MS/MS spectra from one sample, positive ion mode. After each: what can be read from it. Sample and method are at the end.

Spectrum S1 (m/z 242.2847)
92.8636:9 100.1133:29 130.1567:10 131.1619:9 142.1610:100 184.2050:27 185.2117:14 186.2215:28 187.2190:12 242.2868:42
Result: The ion is C16H36N+. A better scan would help confirm this. Much of the strong signal is not assigned to this ion. Observed at 12.6 min.

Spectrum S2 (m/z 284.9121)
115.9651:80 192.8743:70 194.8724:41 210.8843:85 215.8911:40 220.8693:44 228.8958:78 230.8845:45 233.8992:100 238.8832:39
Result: Likely inorganic or metal-containing ion. Estimated probability 0.65. Observed at 12.8 min.

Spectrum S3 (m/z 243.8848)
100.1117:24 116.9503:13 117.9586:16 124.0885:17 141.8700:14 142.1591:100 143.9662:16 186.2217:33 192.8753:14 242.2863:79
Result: Not annotated. Observed at 13.1 min.

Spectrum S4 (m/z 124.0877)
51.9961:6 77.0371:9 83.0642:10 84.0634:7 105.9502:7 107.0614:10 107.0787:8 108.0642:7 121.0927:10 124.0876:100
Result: The ion is C6H10N3+. A better scan would help confirm this. Observed at 14.0 min.

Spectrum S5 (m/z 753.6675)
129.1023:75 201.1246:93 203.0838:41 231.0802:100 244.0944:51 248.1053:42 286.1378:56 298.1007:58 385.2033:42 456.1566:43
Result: No annotation. Observed at 6.7 min.

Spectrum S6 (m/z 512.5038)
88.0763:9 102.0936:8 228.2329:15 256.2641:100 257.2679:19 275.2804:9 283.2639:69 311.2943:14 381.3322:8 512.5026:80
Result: Tentative composition C32H66NO3+. A better scan would help confirm this. Estimated probability 0.89. Observed at 9.0 min.
Fragment ions: 88.0763 C4H10NO+; 228.2329 C14H30NO+; 256.2641 C16H34NO+; 283.2639 C18H35O2+; 311.2943 C20H39O2+; 512.5026 precursor

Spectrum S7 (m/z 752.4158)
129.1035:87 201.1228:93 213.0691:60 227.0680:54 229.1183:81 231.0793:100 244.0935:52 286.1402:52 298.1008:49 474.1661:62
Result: No annotation. Observed at 6.3 min.

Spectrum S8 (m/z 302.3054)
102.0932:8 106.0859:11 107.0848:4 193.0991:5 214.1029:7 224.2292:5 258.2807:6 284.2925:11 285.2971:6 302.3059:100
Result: The ion is C18H40NO2+. Observed at 5.9 min.

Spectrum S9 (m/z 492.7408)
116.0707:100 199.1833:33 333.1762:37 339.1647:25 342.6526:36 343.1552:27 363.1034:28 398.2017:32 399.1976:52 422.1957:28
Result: Small ions: 116.0707 C5H10NO2+. Observed at 5.8 min.

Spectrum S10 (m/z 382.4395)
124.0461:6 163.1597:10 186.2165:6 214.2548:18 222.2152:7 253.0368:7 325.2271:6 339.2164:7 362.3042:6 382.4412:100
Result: Tentative composition C26H56N+. A better scan would help confirm this. Observed at 8.2 min.

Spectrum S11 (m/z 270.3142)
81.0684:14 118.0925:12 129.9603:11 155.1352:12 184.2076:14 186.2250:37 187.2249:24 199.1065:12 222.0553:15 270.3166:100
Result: Tentative composition C18H40N+. A better scan would help confirm this. Much of the strong signal is not assigned to this ion. Observed at 6.1 min.

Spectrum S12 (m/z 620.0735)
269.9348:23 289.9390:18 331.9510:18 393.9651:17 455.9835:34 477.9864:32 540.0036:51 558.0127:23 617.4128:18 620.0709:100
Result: Likely inorganic or metal-containing ion. A better scan would help confirm this. Estimated probability 0.77. Observed at 9.2 min.

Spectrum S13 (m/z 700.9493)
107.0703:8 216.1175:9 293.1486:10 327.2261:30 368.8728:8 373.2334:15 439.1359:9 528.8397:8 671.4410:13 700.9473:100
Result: Small ions: 107.0703 C4H11O3+. Observed at 7.9 min.

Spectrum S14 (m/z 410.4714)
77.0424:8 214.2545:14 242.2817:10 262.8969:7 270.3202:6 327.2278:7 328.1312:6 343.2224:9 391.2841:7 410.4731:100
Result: Tentative composition C28H60N+. A better scan would help confirm this. Observed at 8.7 min.

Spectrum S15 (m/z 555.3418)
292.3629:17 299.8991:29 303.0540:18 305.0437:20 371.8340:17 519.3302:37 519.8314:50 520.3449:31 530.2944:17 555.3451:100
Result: Unknown. Observed at 6.7 min.

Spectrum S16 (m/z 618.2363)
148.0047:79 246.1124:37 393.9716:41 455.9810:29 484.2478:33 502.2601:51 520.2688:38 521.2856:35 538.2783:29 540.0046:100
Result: Tentative composition C26H45NNaO10S2+. Much of the strong signal is not assigned to this ion. Observed at 5.1 min.

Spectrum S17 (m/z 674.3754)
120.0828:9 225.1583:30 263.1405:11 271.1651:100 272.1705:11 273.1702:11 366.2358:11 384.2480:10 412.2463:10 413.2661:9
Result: Tentative composition C34H52N5O9+. Estimated probability 0.61. Observed at 5.2 min.
Fragment ions: 225.1583 C10H19N5O+•; 263.1405 C14H19N2O3+; 271.1651 C13H23N2O4+; 366.2358 C14H32N5O6+; 413.2661 C21H37N2O6+

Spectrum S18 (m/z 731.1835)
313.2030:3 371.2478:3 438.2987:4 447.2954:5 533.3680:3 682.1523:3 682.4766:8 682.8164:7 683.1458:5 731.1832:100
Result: Tentative composition C32H36NaO18+. A better scan would help confirm this. Observed at 10.7 min.

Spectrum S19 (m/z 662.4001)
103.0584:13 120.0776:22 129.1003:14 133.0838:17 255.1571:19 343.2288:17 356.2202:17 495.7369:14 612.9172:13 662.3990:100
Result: Tentatively Enniatin B, CC(C)C1OC(=O)C(C(C)C)N(C)C(=O)C(C(C)C)OC(=O)C(C(C)C)N(C)C(=O)C(C(C)C)OC(=O)C(C(C)C)N(C)C1=O (C33H57N3O9, [M+Na]+). A better scan would help confirm this. Estimated probability 0.54. Observed at 7.4 min.
Fragment ions: 255.1571 C12H24NaO4+; 343.2288 C22H31O3+; 662.3990 precursor
Structure candidates for C33H57N3O9 [M+Na]+, most likely first: Enniatin B, CC(C)C1OC(=O)C(C(C)C)N(C)C(=O)C(C(C)C)OC(=O)C(C(C)C)N(C)C(=O)C(C(C)C)OC(=O)C(C(C)C)N(C)C1=O: 54%; Cordycecin A, CC(C)CC1NC(=O)C(C(C)C)OC(=O)C(CC(C)C)NC(=O)C(C(C)C)OC(=O)C(CC(C)C)NC(=O)C(C(C)C)OC1=O: 3%; not listed: 43%

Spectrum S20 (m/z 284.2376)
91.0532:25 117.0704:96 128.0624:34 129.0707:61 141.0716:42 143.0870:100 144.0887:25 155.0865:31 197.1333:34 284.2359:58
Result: The ion is C20H30N+. A better scan would help confirm this. Observed at 5.3 min.

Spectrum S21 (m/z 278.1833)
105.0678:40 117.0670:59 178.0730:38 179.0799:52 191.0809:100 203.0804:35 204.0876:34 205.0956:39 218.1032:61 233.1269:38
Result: Mass differences fit C2H7N to 233.1269. Observed at 10.4 min.

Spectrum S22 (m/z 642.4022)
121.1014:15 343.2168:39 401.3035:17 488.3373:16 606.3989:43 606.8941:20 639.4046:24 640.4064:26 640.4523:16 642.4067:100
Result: Small ions: 121.1014 C9H13+. Observed at 7.4 min.

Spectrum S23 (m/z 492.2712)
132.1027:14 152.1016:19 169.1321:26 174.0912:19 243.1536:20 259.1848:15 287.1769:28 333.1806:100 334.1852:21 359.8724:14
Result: Small ions: 132.1027 C6H14NO2+. Observed at 5.7 min.

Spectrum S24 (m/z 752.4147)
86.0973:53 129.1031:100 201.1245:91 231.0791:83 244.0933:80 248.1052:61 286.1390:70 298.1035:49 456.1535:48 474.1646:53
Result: Small ions: 129.1031 C6H13N2O+, 86.0973 C5H12N+. Observed at 6.9 min.

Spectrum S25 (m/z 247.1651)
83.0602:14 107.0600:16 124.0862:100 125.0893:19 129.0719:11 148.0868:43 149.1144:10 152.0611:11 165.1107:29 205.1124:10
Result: Tentative composition C11H23N2O4+. A better scan would help confirm this. Much of the strong signal is not assigned to this ion. Observed at 9.4 min.

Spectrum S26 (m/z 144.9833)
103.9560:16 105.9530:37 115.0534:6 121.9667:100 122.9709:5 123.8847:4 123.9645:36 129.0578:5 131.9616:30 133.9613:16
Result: Likely inorganic or metal-containing ion. Estimated probability 0.80. Observed at 14.0 min.

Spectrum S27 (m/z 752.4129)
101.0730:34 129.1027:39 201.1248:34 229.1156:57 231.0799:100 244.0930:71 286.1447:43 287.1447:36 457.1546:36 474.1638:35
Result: Small ions: 129.1027 C6H13N2O+. Observed at 5.7 min.

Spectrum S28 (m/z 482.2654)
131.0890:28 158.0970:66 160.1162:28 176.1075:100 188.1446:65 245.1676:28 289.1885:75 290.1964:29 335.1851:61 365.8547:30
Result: Small ions: 158.0970 C11H12N+. Observed at 5.2 min.

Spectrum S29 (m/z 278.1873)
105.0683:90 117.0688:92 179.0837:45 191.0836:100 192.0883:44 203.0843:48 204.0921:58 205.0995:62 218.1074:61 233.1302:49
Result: Mass differences fit C2H7N to 233.1302. Observed at 9.9 min.

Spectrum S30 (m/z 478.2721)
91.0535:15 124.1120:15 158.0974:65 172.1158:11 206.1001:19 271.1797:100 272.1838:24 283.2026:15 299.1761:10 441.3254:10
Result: Small ions: 158.0974 C11H12N+, 124.1120 C8H14N+, 91.0535 C7H7+. Observed at 6.0 min.

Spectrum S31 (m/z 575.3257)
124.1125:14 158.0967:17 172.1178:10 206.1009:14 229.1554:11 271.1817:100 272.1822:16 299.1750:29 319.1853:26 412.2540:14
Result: Small ions: 158.0967 C11H12N+, 124.1125 C8H14N+. Observed at 5.9 min.

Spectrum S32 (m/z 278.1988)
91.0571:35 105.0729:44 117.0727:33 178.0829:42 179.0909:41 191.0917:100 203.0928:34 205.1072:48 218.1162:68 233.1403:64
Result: Mass differences fit C2H7N to 233.1403. Observed at 12.0 min.

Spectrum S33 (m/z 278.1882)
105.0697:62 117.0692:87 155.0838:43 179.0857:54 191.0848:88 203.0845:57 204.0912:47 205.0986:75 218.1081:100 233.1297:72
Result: Mass differences fit C2H7N to 233.1297. Small ions: 117.0692 C9H9+, 105.0697 C8H9+. Observed at 9.4 min.

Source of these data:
Species: Mus musculus
Mass spectrometer: maXis
Sample metadata: time: day of treatment: d5; treatment: drinking water only (control); treatment stage: Treatment; material: feces; method: C18 reverse phase, positive ESI LC-MS/MS
Accession: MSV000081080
